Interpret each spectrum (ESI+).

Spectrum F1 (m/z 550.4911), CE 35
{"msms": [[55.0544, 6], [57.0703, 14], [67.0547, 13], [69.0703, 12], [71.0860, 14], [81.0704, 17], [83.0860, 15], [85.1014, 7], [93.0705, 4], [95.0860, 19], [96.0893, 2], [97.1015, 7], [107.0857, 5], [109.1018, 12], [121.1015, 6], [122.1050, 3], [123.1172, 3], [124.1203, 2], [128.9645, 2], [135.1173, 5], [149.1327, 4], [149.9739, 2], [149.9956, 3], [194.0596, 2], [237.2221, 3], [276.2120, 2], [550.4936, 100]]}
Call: Tentative composition C35H65O4+. Eluted at 631 s.

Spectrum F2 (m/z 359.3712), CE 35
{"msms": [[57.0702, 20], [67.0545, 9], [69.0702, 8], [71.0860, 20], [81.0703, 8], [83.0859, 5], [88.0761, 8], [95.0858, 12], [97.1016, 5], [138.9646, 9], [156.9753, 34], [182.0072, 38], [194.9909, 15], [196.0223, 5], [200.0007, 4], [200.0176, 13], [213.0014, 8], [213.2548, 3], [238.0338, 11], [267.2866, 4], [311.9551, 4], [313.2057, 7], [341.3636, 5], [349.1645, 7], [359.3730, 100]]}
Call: The ion is C22H48NO2+. What was isolated is the M+1 isotope of that ion. The spectrum may be mixed. Eluted at 633 s.

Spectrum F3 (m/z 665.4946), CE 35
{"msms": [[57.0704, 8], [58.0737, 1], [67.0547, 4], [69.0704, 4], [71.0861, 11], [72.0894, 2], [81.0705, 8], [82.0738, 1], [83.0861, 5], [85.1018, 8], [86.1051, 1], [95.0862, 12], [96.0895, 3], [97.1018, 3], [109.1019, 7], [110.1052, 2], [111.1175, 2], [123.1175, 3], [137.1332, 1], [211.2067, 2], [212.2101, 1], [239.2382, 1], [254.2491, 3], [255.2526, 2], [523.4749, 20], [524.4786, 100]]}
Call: Losses from the precursor: C2H8NO4P to 524.4786. The ion is C35H71NO8P+. What was isolated is the M+1 isotope of that ion. Eluted at 634 s.

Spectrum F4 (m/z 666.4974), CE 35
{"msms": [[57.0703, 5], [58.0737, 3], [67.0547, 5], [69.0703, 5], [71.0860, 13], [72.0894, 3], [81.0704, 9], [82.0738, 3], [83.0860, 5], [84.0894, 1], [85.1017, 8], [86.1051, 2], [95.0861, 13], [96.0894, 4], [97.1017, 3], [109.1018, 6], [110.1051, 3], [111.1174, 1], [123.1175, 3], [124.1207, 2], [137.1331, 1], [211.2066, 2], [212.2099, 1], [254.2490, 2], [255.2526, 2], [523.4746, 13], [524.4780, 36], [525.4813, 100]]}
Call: Losses from the precursor: C2H8NO4P to 525.4813. Tentative composition C35H71NO8P+. What was isolated is the M+2 isotope of that ion. Confidence 0.76. Eluted at 634 s.

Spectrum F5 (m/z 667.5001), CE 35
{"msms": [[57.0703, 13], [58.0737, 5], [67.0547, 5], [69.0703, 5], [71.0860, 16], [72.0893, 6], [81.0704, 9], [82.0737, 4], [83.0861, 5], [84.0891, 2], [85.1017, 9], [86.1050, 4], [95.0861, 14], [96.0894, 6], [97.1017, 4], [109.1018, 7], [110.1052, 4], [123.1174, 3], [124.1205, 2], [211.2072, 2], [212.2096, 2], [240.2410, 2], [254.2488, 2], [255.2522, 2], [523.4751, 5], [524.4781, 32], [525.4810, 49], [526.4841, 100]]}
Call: Losses from the precursor: C2H8NO4P to 526.4841. Fragments with one fitting formula: 95.0861 C7H11+, 71.0860 C5H11+, 57.0703 C4H9+. Eluted at 634 s.

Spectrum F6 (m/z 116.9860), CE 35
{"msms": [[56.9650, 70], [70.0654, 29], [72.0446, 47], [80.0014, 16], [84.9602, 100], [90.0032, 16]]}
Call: Reads as inorganic or metal-containing ion. A better scan would help confirm this. Confidence 0.78. Eluted at 635 s.

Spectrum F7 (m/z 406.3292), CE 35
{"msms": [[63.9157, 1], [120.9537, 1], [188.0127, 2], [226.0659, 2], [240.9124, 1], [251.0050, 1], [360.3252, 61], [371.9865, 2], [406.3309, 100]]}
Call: Losses from the precursor: CH2O2 to 360.3252. Tentative composition C23H45NNaO3+. A better scan would help confirm this. Confidence 0.90. Eluted at 636 s.
Ranked candidates for C23H45NO3 [M+Na]+: Serinolamide A, CCCCCCCCCCCCCC=CCCC(=O)N(C)C(CO)COC, p=0.15 | 11-(dodecanoylamino)undecanoic acid, CCCCCCCCCCCC(=O)NCCCCCCCCCCC(=O)O, p=0.03 | not listed, p=0.82

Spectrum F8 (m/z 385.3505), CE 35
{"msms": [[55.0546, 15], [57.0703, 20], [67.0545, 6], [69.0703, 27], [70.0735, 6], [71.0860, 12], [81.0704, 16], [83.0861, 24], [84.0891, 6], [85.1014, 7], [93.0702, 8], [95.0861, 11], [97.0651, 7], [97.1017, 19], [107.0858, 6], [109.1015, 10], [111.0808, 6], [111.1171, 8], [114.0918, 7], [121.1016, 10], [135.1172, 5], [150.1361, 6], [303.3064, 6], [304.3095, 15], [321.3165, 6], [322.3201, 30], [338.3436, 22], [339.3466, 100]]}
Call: Losses from the precursor: CH2O2 to 339.3466. Ion C23H46NO3+, likely [M+H]+ of C23H45NO3; structure open. What was isolated is the M+1 isotope of that ion. Confidence 0.91. Eluted at 636 s.

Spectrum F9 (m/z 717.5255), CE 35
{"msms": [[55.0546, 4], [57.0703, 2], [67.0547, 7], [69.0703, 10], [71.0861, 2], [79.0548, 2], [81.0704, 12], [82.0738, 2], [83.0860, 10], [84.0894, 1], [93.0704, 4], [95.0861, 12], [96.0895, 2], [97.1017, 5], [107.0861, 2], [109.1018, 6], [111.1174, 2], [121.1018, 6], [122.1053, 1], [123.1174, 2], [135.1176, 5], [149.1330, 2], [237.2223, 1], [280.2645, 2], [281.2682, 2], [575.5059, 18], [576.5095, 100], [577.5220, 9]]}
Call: Losses from the precursor: C2H8NO4P to 576.5095. The ion is C39H75NO8P+. What was isolated is the M+1 isotope of that ion. Eluted at 636 s.

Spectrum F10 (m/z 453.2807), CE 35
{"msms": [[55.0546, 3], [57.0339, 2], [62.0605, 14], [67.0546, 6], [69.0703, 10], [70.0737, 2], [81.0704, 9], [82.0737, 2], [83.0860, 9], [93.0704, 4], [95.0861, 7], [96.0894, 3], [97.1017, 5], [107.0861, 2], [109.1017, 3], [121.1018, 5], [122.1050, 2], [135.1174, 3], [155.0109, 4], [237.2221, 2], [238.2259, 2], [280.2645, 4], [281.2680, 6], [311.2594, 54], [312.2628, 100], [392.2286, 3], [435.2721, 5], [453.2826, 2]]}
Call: Losses from the precursor: C2H8NO4P to 312.2628. The ion is C21H43NO7P+. What was isolated is the M+1 isotope of that ion. Eluted at 637 s.

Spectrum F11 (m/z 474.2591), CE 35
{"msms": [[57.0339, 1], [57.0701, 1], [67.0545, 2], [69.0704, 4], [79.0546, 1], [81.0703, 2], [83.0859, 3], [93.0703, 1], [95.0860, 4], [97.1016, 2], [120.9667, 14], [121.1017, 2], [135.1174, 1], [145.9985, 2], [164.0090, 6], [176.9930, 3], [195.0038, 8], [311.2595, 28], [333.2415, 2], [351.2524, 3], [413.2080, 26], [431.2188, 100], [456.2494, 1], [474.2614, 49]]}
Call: Assigned ions: 431.2188 C19H37NaO7P+, 413.2080 C19H35NaO6P+, 311.2595 C19H35O3+, 195.0038 C3H9NaO6P+. Tentatively the lipid LPE 16:1 (C21H42NO7P, [M+Na]+). Confidence 0.52. Eluted at 638 s.

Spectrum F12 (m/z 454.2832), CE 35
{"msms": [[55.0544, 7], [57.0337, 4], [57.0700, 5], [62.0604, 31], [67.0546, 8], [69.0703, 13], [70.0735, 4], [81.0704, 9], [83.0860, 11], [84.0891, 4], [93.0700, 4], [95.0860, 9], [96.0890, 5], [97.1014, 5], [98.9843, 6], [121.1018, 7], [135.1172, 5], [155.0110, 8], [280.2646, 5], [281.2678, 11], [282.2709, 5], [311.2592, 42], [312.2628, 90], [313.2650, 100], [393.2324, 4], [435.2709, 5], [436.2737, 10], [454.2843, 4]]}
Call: Losses from the precursor: H2O to 436.2737, C2H8NO4P to 313.2650. Fragments with one fitting formula: 83.0860 C6H11+, 69.0703 C5H9+, 62.0604 C2H8NO+. Eluted at 638 s.

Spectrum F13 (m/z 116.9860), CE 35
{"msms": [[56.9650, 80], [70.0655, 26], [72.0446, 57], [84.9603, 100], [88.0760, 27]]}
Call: Reads as inorganic or metal-containing ion. A better scan would help confirm this. Confidence 0.78. Eluted at 640 s.

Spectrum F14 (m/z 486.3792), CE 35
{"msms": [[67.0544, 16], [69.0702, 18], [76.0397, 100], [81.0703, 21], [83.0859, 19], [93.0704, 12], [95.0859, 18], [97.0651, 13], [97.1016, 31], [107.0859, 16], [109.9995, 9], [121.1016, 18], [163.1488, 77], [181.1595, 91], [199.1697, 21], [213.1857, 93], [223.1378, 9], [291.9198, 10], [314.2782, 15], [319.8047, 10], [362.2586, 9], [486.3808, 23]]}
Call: Tentative formulas, best first: C27H52NO6+ (score 0.87, explains 84%). Assuming C27H52NO6+: fragments: 213.1857 C13H25O2+, 181.1595 C12H21O+, 163.1488 C12H19+. Eluted at 641 s.

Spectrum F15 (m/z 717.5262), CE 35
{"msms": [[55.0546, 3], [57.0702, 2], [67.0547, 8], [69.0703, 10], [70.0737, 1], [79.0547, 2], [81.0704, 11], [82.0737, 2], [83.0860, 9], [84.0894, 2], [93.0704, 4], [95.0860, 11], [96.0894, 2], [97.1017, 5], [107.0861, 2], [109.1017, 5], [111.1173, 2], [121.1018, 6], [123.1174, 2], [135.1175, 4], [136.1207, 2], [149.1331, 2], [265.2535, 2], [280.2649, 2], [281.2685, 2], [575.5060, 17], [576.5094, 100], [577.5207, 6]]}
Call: Losses from the precursor: C2H8NO4P to 576.5094. The ion is C39H75NO8P+. What was isolated is the M+1 isotope of that ion. Eluted at 641 s.

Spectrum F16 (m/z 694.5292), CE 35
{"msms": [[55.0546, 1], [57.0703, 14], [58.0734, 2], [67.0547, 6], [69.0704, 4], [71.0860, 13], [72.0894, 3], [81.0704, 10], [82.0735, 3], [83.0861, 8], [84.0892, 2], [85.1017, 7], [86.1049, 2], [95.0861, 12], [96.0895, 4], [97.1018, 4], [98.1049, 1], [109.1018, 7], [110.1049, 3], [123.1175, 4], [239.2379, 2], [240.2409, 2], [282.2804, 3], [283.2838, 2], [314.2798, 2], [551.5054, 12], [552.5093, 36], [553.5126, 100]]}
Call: Losses from the precursor: C2H8NO4P to 553.5126. Tentative composition C37H75NO8P+. What was isolated is the M+2 isotope of that ion. Confidence 0.60. Eluted at 642 s.

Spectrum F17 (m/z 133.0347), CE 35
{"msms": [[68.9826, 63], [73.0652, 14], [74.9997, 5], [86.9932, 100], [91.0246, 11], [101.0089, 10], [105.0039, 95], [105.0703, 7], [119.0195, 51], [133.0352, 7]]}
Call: Probably not a sample metabolite as such: magnesium adduct ion, MgC3H9O4+. Confidence 0.97. Eluted at 642 s.

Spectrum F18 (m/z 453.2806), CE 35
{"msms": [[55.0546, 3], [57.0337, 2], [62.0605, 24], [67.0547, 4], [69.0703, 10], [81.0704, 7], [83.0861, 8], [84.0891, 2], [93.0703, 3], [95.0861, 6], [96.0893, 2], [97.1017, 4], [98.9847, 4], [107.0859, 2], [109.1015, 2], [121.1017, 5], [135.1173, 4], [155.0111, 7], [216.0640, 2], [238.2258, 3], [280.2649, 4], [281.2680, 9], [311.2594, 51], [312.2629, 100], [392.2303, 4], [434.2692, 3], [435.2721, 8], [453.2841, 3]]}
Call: Losses from the precursor: C2H8NO4P to 312.2629. The ion is C21H43NO7P+. What was isolated is the M+1 isotope of that ion. Eluted at 643 s.

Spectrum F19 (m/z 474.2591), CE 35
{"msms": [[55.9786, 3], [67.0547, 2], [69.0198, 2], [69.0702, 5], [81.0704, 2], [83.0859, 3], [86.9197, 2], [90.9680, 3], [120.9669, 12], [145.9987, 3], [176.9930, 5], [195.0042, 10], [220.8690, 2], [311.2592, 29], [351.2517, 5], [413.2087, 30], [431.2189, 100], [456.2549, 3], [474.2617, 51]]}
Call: Fragments: 431.2189 C19H37NaO7P+, 413.2087 C19H35NaO6P+. Tentatively the lipid LPE 16:1 (C21H42NO7P, [M+Na]+). Confidence 0.51. Eluted at 643 s.

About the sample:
Organism: Vibrio cholerae
Instrument: Thermo Fusion Orbitrap
Study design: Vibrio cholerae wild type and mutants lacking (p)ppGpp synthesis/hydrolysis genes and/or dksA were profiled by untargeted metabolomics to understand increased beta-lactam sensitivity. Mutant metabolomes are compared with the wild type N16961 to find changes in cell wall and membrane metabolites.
Method: rp pos
Strain: N16961 background
Material: bacterial cells
Study: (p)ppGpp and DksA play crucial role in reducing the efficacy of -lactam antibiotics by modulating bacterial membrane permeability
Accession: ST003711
